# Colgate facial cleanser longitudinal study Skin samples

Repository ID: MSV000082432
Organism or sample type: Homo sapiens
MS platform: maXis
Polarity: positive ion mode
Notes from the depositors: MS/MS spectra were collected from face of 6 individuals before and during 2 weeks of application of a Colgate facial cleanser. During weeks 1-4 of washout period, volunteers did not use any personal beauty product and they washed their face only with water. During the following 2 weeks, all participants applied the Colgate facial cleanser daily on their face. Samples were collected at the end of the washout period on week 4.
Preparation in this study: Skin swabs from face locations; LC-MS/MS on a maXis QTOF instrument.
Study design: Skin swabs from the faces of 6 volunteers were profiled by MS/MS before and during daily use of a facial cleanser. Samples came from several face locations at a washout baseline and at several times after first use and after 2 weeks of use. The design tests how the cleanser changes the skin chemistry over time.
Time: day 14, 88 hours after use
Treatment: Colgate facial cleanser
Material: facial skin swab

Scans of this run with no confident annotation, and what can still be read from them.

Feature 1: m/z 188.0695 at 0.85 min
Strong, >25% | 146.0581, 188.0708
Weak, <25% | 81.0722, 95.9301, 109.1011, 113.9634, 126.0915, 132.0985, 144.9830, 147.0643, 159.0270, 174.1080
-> Ion formula C11H10NO2+; adduct and structure open. This scan alone may not settle the call.

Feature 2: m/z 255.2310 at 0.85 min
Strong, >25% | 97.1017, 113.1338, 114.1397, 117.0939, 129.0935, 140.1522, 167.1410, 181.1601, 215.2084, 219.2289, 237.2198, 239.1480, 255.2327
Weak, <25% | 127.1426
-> Tentatively the lipid FA 16:1 (C16H30O2, [M+H]+).

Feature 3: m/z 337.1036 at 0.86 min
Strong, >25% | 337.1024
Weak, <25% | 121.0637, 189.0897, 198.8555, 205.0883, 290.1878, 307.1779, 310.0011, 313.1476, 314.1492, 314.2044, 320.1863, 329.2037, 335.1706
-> Ion formula probably C18H18NaO5+. This ion alone may not settle the call.

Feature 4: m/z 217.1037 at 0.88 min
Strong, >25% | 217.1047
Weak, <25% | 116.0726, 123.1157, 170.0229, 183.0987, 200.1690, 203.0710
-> Ion formula probably C6H13N6O3+. This scan alone may not settle the call.

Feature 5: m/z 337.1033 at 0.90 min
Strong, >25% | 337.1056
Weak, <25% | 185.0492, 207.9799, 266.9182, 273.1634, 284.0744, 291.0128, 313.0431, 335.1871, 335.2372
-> Ion formula probably C18H18NaO5+. This ion alone may not settle the call.

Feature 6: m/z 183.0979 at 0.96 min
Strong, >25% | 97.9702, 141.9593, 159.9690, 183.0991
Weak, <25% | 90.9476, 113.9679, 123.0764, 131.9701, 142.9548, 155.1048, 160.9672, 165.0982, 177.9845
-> Likely inorganic or metal-containing ion. Estimated probability 0.80.

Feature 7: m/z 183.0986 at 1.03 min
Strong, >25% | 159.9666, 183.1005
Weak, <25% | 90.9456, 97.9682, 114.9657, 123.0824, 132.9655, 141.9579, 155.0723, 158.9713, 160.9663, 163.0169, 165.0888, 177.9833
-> Likely inorganic or metal-containing ion. This scan alone may not settle the call. Estimated probability 0.78.

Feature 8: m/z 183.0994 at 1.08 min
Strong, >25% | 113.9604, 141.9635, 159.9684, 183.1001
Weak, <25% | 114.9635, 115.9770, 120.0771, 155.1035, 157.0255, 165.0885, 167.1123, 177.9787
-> Likely inorganic or metal-containing ion. This scan alone may not settle the call. Estimated probability 0.61.
